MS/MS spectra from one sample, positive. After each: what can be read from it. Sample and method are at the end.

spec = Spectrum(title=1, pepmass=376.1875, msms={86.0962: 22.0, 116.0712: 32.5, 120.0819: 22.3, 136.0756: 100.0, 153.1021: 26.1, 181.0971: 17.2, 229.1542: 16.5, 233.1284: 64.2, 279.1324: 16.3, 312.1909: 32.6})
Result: [M+H]+ of C19H25N3O5; a weak lead is Pro-Tyr-Pro, O=C(NC(Cc1ccc(O)cc1)C(=O)N1CCCC1C(=O)O)C1CCCN1 or something close to it. This scan alone may not settle the call. Eluted at 1.9 min.
Ranked candidates for C19H25N3O5 [M+H]+: 0.55 Pro-Tyr-Pro, O=C(NC(Cc1ccc(O)cc1)C(=O)N1CCCC1C(=O)O)C1CCCN1; 0.06 Tyr-Pro-Pro, NC(Cc1ccc(O)cc1)C(=O)N1CCCC1C(=O)N1CCCC1C(=O)O; 0.39 something else

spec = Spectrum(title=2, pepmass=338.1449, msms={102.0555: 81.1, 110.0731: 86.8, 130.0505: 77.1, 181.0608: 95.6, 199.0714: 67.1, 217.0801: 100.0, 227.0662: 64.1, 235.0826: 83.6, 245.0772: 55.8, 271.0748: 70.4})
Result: Tentative composition C14H20N5O5+. Eluted at 1.9 min.

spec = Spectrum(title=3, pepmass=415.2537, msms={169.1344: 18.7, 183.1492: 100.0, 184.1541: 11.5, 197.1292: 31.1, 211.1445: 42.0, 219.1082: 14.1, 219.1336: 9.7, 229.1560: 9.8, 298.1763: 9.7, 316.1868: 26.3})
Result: C19H35N4O6+; most likely C19H34N4O6 as [M+H]+. No structure assigned. Class: Polypeptides. Eluted at 2.0 min.

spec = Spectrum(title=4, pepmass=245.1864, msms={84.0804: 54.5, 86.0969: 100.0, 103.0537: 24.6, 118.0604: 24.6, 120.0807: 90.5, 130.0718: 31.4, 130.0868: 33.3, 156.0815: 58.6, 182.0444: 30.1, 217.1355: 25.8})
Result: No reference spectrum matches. Formula: undetermined. By mass alone: 86.0969 C5H12N+, 84.0804 C5H10N+. Commonly read as 86.0969 (leucine or isoleucine immonium), 84.0804 (lysine or pipecolate immonium), though other structures fit. Eluted at 2.0 min.

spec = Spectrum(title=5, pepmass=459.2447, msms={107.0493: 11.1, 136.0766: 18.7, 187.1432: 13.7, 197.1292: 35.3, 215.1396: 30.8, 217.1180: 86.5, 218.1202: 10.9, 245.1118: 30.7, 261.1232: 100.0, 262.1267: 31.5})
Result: C20H35N4O8+; most likely C20H34N4O8 as [M+H]+. No structure assigned. Class: Polypeptides. This scan alone may not settle the call. Eluted at 2.0 min.
Ranked candidates for C20H34N4O8 [M+H]+: 0.08 CCC(C)C(NC(=O)C(N)CCC(=O)O)C(=O)N1CCCC1C(=O)NC(C(=O)O)C(C)O (in silico); 0.05 CC(C)CC(NC(=O)C(N)CCC(=O)O)C(=O)N1CCCC1C(=O)NC(C(=O)O)C(C)O (in silico); 0.87 something else

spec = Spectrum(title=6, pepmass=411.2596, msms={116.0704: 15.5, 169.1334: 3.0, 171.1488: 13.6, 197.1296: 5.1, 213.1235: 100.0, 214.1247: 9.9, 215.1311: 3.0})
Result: [M+H]+ of C20H34N4O5; probably CC(C)C(N)C(=O)NC(C(=O)N1CCCC1C(=O)N1CCCC1C(=O)O)C(C)C or a near isomer. Class: Polypeptides. Eluted at 2.0 min.
Ranked candidates for C20H34N4O5 [M+H]+: 0.75 CC(C)C(N)C(=O)NC(C(=O)N1CCCC1C(=O)N1CCCC1C(=O)O)C(C)C; 0.25 something else

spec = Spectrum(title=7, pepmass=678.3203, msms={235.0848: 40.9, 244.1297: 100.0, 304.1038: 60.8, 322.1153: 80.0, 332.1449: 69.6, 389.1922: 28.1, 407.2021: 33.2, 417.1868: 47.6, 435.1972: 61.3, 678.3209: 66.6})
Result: Tentative composition C29H44N9O10+. Eluted at 2.1 min.

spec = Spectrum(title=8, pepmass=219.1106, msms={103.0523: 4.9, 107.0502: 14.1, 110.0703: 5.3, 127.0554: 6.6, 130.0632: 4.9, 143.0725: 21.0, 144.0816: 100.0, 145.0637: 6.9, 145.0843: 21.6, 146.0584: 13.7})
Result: C12H15N2O2+; most likely C12H14N2O2 as [M+H]+. No structure assigned. This scan alone may not settle the call. Eluted at 2.1 min.

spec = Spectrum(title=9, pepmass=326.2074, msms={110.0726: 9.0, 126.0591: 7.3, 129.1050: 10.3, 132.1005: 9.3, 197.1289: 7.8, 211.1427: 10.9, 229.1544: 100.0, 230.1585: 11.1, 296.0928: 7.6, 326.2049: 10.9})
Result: C16H28N3O4+; most likely C16H27N3O4 as [M+H]+. No structure assigned. Eluted at 2.1 min.
Ranked candidates for C16H27N3O4 [M+H]+: 0.14 Pro-Pro-Ile, CCC(C)C(NC(=O)C1CCCN1C(=O)C1CCCN1)C(=O)O; 0.06 CC(C)C(NC(=O)C1CCN(C(=O)C2CCCN2)CC1)C(=O)O; 0.04 Pro-Pro-Leu, CC(C)CC(NC(=O)C1CCCN1C(=O)C1CCCN1)C(=O)O; 0.76 something else

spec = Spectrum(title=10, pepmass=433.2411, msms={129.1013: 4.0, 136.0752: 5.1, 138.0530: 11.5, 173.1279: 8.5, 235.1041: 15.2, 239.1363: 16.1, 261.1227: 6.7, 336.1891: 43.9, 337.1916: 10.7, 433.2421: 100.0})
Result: [M+Na]+ of C20H34N4O5; a weak lead is CC(C)C(N)C(=O)NC(C(=O)N1CCCC1C(=O)N1CCCC1C(=O)O)C(C)C or something close to it. Class: Polypeptides. Eluted at 2.1 min.
Ranked candidates for C20H34N4O5 [M+Na]+: 0.42 CC(C)C(N)C(=O)NC(C(=O)N1CCCC1C(=O)N1CCCC1C(=O)O)C(C)C; 0.58 something else

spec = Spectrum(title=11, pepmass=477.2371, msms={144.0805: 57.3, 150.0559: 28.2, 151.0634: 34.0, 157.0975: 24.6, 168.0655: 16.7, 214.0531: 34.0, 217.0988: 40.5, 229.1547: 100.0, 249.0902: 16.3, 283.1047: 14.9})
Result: C20H37N4O7S+; most likely C20H36N4O7S as [M+H]+. No structure assigned. This scan alone may not settle the call. Eluted at 2.1 min.
Ranked candidates for C20H36N4O7S [M+H]+: 0.07 CCC(C)C(NC(=O)C1CCCN1C(=O)C(CCS(C)=O)NC(=O)C(N)C(C)O)C(=O)O (in silico); 0.03 CC(C)CC(NC(=O)C1CCCN1C(=O)C(CCS(C)=O)NC(=O)C(N)C(C)O)C(=O)O (in silico); 0.90 something else

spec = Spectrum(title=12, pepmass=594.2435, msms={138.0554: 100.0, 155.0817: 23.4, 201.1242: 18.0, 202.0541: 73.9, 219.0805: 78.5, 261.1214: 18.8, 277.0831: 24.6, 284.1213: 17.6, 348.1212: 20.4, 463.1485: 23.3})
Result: C23H40N5O11S+; most likely C23H39N5O11S as [M+H]+. No structure assigned. Eluted at 2.2 min.

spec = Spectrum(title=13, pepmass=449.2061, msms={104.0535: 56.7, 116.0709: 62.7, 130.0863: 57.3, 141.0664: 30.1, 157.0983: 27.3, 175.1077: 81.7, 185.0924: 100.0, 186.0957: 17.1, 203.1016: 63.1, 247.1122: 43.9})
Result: [M+H]+ of C18H32N4O7S; a weak lead is CSCCC(NC(=O)C(NC(=O)C(N)C(C)O)C(C)O)C(=O)N1CCCC1C(=O)O or something close to it. Eluted at 2.2 min.
Ranked candidates for C18H32N4O7S [M+H]+: 0.57 CSCCC(NC(=O)C(NC(=O)C(N)C(C)O)C(C)O)C(=O)N1CCCC1C(=O)O; 0.43 something else

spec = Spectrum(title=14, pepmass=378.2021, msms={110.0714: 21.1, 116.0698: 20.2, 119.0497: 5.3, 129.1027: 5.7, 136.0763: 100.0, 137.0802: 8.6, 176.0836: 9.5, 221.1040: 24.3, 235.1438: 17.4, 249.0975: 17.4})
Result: [M+H]+ of C19H27N3O5; a weak lead is Tyr-Val-Pro, CC(C)C(NC(=O)C(N)Cc1ccc(O)cc1)C(=O)N1CCCC1C(=O)O or something close to it. Class: Carboxylic acids and derivatives. Eluted at 2.3 min.
Ranked candidates for C19H27N3O5 [M+H]+: 0.51 Tyr-Val-Pro, CC(C)C(NC(=O)C(N)Cc1ccc(O)cc1)C(=O)N1CCCC1C(=O)O; 0.12 Val-Tyr-Pro, CC(C)C(N)C(=O)NC(Cc1ccc(O)cc1)C(=O)N1CCCC1C(=O)O; 0.37 something else

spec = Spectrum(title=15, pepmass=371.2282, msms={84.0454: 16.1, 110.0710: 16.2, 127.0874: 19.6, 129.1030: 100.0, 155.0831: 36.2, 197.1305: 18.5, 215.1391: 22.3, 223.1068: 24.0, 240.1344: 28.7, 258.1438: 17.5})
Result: Tentative composition C17H31N4O5+. Eluted at 2.3 min.

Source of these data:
Source given for the study: environmental samples
MS platform: maXis
Preparation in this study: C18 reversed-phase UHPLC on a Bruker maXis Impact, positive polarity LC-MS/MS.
Setting: cave
Material: bacterial isolate
Study: Cave Bacteria Metabolic Profiling
Repository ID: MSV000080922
